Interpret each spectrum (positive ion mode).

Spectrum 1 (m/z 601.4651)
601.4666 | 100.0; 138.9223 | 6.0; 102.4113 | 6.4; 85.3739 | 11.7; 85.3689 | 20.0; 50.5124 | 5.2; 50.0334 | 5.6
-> Ion formula C32H66NaO8+; adduct and structure open. This ion alone may not settle the call. Retention 626 s.

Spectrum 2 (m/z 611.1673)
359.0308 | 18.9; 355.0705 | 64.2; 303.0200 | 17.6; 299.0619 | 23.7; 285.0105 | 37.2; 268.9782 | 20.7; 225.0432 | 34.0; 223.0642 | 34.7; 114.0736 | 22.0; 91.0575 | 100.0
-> Likely siloxane background ion. Estimated probability 0.95. Retention 609 s.

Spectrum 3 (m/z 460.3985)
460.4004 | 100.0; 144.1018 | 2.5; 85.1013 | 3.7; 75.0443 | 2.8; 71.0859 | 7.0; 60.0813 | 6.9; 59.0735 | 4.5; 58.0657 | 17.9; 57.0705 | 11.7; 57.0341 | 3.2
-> Tentatively the lipid LDGTS O-16:0 (C26H54NO5, [M]+). Estimated probability 0.61. Retention 610 s.
Peaks: 57.0341 C3H5O+ | 57.0705 C4H9+ | 58.0657 C3H8N+ | 60.0813 C3H10N+ | 71.0859 C5H11+ | 75.0443 C3H7O2+ | 85.1013 C6H13+ | 144.1018 C7H14NO2+ | 460.4004 C26H54NO5+ precursor

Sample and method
Organism: Cyanobacteria
Acquired on: Q Exactive
Preparation in this study: Crude extract and SPE fractions of cyanobacterium; C18 Kinetex 100 x 2.1 mm 1.6 um column; Q Exactive positive mode data-dependent MS2 with varying top-N; 5 uL injection.
Extract: crude extract
Data set: Cyanobacteria 2286 metabolomics on Q Exactive
